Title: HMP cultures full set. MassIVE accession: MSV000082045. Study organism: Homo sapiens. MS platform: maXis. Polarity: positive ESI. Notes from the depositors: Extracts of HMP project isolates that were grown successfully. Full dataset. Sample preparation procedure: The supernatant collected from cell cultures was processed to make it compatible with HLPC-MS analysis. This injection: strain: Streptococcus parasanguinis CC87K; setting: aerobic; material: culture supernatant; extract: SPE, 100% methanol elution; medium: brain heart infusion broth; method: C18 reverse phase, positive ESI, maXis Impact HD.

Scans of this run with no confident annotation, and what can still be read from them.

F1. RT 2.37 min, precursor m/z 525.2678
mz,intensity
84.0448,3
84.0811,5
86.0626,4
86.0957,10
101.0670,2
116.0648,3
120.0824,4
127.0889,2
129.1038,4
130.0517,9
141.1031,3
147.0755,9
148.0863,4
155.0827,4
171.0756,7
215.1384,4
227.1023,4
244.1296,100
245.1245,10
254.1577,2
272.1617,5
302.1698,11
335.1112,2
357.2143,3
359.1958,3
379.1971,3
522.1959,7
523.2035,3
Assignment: C23H37N6O8+; most likely C23H36N6O8 as [M+H]+. No structure assigned. This scan alone may not settle the call. Estimated probability 0.71.
Fragment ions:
- 84.0811 = C5H10N+
- 86.0957 = C5H12N+
- 147.0755 = C5H11N2O3+
- 148.0863 = C8H10N3+
- 171.0756 = C7H11N2O3+
- 245.1245 = C9H17N4O4+
- 302.1698 = C13H24N3O5+

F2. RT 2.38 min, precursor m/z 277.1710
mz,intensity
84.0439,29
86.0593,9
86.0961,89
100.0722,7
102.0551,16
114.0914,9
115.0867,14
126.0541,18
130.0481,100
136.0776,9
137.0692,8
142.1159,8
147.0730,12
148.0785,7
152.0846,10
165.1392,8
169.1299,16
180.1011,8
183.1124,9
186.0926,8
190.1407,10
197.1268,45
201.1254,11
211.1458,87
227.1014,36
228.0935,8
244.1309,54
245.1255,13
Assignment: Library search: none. No confident formula. Small ions: 115.0867 C5H11N2O+, 102.0551 C4H8NO2+, 86.0961 C5H12N+. Possible markers: 86.0961 (leucine or isoleucine immonium).

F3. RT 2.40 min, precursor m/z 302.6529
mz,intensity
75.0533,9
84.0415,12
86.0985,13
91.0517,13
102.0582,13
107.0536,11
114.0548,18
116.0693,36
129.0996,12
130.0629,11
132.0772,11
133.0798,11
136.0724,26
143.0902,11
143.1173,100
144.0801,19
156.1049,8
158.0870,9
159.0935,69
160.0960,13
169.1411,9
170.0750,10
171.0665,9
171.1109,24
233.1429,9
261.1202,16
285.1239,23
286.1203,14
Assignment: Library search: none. No confident formula.

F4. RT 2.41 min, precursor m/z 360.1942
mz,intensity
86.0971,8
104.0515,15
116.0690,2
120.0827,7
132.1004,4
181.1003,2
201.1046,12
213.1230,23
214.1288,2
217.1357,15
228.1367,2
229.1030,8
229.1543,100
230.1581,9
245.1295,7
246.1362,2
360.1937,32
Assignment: C16H30N3O4S+; most likely C16H29N3O4S as [M+H]+. No structure assigned. Estimated probability 0.92.
Fragment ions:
- 86.0971 = C5H12N+
- 104.0515 = C4H10NS+
- 120.0827 = C5H14NS+
- 132.1004 = C6H14NO2+
- 201.1046 = C9H17N2OS+
- 213.1230 = C10H17N2O3+
- 217.1357 = C10H21N2OS+
- 229.1030 = C15H17S+
- 229.1543 = C11H21N2O3+
- 360.1937 = precursor
Possible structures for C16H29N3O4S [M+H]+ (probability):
- Met-Pro-Ile, CCC(C)C(NC(=O)C1CCCN1C(=O)C(N)CCSC)C(=O)O 26%
- Met-Pro-Leu, CSCCC(N)C(=O)N1CCCC1C(=O)NC(CC(C)C)C(=O)O 21%
- not listed 53%

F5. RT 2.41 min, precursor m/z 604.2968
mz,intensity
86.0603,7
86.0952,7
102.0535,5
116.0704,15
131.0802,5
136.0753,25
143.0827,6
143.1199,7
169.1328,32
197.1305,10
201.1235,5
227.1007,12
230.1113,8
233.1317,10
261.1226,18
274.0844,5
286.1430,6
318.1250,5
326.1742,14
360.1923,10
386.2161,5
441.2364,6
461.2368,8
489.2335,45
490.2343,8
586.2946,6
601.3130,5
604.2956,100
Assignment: Tentatively beta-casochemotide-1, CC(C)C(NC(=O)C1CCCN1C(=O)C(N)Cc1ccc(O)cc1)C(=O)NC(CCC(=O)O)C(=O)N1CCCC1C(=O)O or a related isomer (C29H41N5O9, [M+H]+). Class: Polypeptides. Estimated probability 0.66.
Fragment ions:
- 86.0603 = C4H8NO+
- 86.0952 = C5H12N+
- 116.0704 = C5H10NO2+
- 131.0802 = C5H11N2O2+
- 136.0753 = C8H10NO+
- 169.1328 = C9H17N2O+
- 197.1305 = C15H17+
- 201.1235 = C9H17N2O3+
- 230.1113 = C9H16N3O4+
- 233.1317 = C18H17+
- 261.1226 = C14H17N2O3+
- 274.0844 = C18H12NO2+
- 286.1430 = C17H20NO3+
- 326.1742 = C20H24NO3+
- 461.2368 = C23H33N4O6+
- 489.2335 = C24H33N4O7+
- 604.2956 = precursor
Possible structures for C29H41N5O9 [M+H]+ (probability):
- beta-casochemotide-1, CC(C)C(NC(=O)C1CCCN1C(=O)C(N)Cc1ccc(O)cc1)C(=O)NC(CCC(=O)O)C(=O)N1CCCC1C(=O)O 66%
- not listed 34%

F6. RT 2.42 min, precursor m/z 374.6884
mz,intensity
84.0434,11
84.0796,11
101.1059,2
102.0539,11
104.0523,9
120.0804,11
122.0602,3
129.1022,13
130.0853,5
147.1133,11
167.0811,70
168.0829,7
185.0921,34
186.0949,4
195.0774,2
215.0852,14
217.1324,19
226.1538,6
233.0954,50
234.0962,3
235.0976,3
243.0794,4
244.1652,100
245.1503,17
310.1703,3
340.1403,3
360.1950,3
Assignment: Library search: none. No confident formula. Small ions: 120.0804 C8H10N+, 102.0539 C4H8NO2+, 84.0796 C5H10N+.

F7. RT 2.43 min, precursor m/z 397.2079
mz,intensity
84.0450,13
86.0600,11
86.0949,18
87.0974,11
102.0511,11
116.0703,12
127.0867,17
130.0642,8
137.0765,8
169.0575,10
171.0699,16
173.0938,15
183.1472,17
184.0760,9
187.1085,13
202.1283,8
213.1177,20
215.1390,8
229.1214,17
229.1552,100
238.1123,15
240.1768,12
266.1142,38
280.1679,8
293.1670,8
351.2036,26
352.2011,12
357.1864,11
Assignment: Ion formula probably C18H29N4O6+. Estimated probability 0.86.
Fragment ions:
- 84.0450 = C4H6NO+
- 86.0600 = C4H8NO+
- 116.0703 = C5H10NO2+
- 127.0867 = C6H11N2O+
- 130.0642 = C9H8N+
- 173.0938 = C10H11N3+•
- 183.1472 = C10H19N2O+
- 184.0760 = C12H10NO+
- 187.1085 = C8H15N2O3+
- 213.1177 = C5H17N4O5+
- 215.1390 = C10H19N2O3+
- 229.1214 = C15H17O2+
- 229.1552 = C11H21N2O3+
- 351.2036 = C17H27N4O4+ (loss of CH2O2)
- 357.1864 = C16H27N3O6+•
Possible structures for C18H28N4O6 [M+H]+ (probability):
- CC(C)CC(NC(=O)C1CCCN1C(=O)CNC(=O)C1CCC(=O)N1)C(=O)O (in silico) 8%
- CCC(C)C(NC(=O)C1CCCN1C(=O)CNC(=O)C1CCC(=O)N1)C(=O)O (in silico) 6%
- not listed 86%

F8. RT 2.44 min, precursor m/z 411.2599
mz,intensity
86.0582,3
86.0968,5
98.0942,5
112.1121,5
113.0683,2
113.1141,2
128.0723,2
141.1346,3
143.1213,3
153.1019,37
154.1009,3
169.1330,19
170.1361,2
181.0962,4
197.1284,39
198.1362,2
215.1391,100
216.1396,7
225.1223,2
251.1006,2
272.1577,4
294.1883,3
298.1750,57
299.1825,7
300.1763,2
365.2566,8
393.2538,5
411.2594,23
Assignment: C20H35N4O5+; most likely C20H34N4O5 as [M+H]+. No structure assigned. Estimated probability 0.84.
Fragment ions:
- 86.0968 = C5H12N+
- 112.1121 = C7H14N+
- 153.1019 = C8H13N2O+
- 169.1330 = C9H17N2O+
- 181.0962 = C9H13N2O2+
- 197.1284 = C10H17N2O2+
- 215.1391 = C10H19N2O3+
- 298.1750 = C14H24N3O4+
- 411.2594 = precursor

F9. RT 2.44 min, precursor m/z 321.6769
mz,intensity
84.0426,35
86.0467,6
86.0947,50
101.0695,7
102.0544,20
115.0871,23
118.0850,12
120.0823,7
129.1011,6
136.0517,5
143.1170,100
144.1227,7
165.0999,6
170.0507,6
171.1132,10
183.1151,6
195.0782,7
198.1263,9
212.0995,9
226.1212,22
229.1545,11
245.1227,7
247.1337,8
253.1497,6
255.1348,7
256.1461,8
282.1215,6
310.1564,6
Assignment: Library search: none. No confident formula. Small ions: 118.0850 C5H12NO2+, 115.0871 C5H11N2O+, 102.0544 C4H8NO2+, 101.0695 C4H9N2O+.

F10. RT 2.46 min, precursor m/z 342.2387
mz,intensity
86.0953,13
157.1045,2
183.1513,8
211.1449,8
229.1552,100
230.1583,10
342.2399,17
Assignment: Tentatively diprotin A, CCC(C)C(N)C(=O)N1CCCC1C(=O)NC(C(=O)O)C(C)CC or a related isomer (C17H31N3O4, [M+H]+). This scan alone may not settle the call. Estimated probability 0.58.
Fragment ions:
- 86.0953 = C5H12N+
- 211.1449 = C11H19N2O2+
- 229.1552 = C11H21N2O3+
- 342.2399 = precursor
Possible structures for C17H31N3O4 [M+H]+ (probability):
- diprotin A, CCC(C)C(N)C(=O)N1CCCC1C(=O)NC(C(=O)O)C(C)CC 14%
- not listed 86%

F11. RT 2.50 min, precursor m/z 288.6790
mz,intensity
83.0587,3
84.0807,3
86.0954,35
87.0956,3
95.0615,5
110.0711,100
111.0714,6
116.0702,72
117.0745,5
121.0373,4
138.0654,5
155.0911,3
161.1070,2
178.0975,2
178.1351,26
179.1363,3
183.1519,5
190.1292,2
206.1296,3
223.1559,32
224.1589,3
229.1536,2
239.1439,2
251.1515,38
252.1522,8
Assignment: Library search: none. No confident formula. Small ions: 86.0954 C5H12N+. Possible markers: 86.0954 (leucine or isoleucine immonium).

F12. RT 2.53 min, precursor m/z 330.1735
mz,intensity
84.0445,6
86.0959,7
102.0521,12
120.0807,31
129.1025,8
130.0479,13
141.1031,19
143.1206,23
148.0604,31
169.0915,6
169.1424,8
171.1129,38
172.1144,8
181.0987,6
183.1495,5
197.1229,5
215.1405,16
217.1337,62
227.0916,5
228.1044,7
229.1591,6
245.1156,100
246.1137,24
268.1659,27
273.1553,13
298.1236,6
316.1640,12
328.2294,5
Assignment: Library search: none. No confident formula. Small ions: 129.1025 C6H13N2O+, 120.0807 C8H10N+, 86.0959 C5H12N+, 84.0445 C4H6NO+. Possible markers: 120.0807 (phenylalanine immonium).

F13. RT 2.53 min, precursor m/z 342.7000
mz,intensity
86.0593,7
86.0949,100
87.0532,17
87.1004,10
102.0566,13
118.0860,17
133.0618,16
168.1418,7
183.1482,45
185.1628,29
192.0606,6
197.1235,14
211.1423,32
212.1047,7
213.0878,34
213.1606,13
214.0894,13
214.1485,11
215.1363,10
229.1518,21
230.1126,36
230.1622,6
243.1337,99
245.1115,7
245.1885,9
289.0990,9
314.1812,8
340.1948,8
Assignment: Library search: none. No confident formula. Small ions: 118.0860 C5H12NO2+, 86.0593 C4H8NO+.

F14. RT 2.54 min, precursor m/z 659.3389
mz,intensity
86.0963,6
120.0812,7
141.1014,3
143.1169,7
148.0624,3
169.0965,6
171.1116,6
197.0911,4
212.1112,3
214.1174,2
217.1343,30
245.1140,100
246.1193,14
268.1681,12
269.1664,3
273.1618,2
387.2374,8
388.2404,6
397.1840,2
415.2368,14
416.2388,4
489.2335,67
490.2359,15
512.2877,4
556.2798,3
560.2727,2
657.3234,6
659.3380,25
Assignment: [M+H]+ of C32H46N6O9; probably CC(NC(=O)C(N)C(C)C)C(=O)N1CCCC1C(=O)NC(Cc1ccccc1)C(=O)N1CCCC1C(=O)NC(CCC(=O)O)C(=O)O or a near isomer. Class: Carboxylic acids and derivatives. Estimated probability 0.78.
Fragment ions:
- 86.0963 = C5H12N+
- 120.0812 = C8H10N+
- 143.1169 = C7H15N2O+
- 169.0965 = C8H13N2O2+
- 171.1116 = C8H15N2O2+
- 217.1343 = C13H17N2O+
- 268.1681 = C18H22NO+
- 659.3380 = precursor
Possible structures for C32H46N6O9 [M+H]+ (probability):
- CC(NC(=O)C(N)C(C)C)C(=O)N1CCCC1C(=O)NC(Cc1ccccc1)C(=O)N1CCCC1C(=O)NC(CCC(=O)O)C(=O)O 78%
- not listed 22%

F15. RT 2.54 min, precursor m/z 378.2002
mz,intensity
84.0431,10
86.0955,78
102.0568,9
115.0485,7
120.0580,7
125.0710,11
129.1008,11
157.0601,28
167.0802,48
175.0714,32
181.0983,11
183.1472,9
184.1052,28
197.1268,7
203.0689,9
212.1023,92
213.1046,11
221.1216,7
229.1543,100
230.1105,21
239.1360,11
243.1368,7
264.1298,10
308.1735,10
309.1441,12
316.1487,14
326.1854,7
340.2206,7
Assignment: Reads as magnesium adduct ion (MgC18H30N2O5+). Estimated probability 0.60.

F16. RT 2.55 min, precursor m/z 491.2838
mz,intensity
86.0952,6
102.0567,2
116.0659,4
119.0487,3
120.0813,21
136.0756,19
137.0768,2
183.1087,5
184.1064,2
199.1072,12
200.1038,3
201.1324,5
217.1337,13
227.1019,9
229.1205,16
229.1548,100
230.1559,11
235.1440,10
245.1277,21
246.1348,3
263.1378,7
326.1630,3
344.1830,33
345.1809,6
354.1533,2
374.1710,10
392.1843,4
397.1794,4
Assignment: Ion formula probably C25H39N4O6+. Estimated probability 0.57.
Fragment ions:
- 86.0952 = C5H12N+
- 120.0813 = C8H10N+
- 136.0756 = C8H10NO+
- 183.1087 = C4H15N4O4+
- 199.1072 = C9H15N2O3+
- 201.1324 = C8H17N4O2+
- 217.1337 = C13H17N2O+
- 227.1019 = C10H15N2O4+
- 229.1205 = C15H17O2+
- 229.1548 = C11H21N2O3+
- 235.1440 = C13H19N2O2+
- 245.1277 = C14H17N2O2+
- 263.1378 = C14H19N2O3+
- 345.1809 = C19H25N2O4+
- 374.1710 = C19H24N3O5+

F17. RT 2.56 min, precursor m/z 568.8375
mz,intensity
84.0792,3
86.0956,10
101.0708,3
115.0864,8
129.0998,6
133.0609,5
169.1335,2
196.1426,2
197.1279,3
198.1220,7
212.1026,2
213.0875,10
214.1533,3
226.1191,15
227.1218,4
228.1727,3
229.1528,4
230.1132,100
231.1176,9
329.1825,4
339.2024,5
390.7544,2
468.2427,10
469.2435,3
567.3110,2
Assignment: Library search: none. No confident formula. Small ions: 115.0864 C5H11N2O+, 86.0956 C5H12N+.

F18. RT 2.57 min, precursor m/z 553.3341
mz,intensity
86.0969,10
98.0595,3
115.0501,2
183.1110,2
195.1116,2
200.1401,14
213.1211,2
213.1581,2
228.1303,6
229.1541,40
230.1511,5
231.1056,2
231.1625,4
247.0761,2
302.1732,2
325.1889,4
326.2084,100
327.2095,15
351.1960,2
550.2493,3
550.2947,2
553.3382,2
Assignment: C26H45N6O7+; most likely C26H44N6O7 as [M+H]+. No structure assigned. Class: Polypeptides. Estimated probability 0.86.
Fragment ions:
- 86.0969 = C5H12N+
- 228.1303 = C5H18N5O5+
- 229.1541 = C11H21N2O3+
- 553.3382 = precursor
Possible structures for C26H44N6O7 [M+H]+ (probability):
- CCC(C)C(NC(=O)C(N)CC(N)=O)C(=O)N1CCCC1C(=O)N1CCCC1C(=O)NC(CC(C)C)C(=O)O 47%
- not listed 53%

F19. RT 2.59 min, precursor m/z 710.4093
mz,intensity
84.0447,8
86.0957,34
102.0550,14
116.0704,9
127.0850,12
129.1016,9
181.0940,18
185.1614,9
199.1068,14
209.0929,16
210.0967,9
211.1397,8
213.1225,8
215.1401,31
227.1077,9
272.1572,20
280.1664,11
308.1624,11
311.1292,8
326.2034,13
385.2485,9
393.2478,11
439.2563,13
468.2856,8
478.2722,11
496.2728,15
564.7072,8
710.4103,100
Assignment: Tentatively CC(C)CC(NC(=O)C(NC(=O)C1CCCN1C(=O)C(N)CCC(=O)O)C(C)C)C(=O)NCC(=O)N1CCCC1C(=O)NC(C(=O)O)C(C)C or a related isomer (C33H55N7O10, [M+H]+). Class: Polypeptides. This scan alone may not settle the call. Estimated probability 0.51.
Fragment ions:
- 84.0447 = C4H6NO+
- 86.0957 = C5H12N+
- 102.0550 = C4H8NO2+
- 116.0704 = C5H10NO2+
- 129.1016 = C6H13N2O+
- 199.1068 = C9H15N2O3+
- 209.0929 = C10H13N2O3+
- 211.1397 = C6H19N4O4+
- 213.1225 = C10H17N2O3+
- 215.1401 = C13H17N3+•
- 272.1572 = C7H22N5O6+
- 326.2034 = C11H28N5O6+
- 710.4103 = precursor
Possible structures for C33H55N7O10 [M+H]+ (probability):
- CC(C)CC(NC(=O)C(NC(=O)C1CCCN1C(=O)C(N)CCC(=O)O)C(C)C)C(=O)NCC(=O)N1CCCC1C(=O)NC(C(=O)O)C(C)C 51%
- not listed 49%
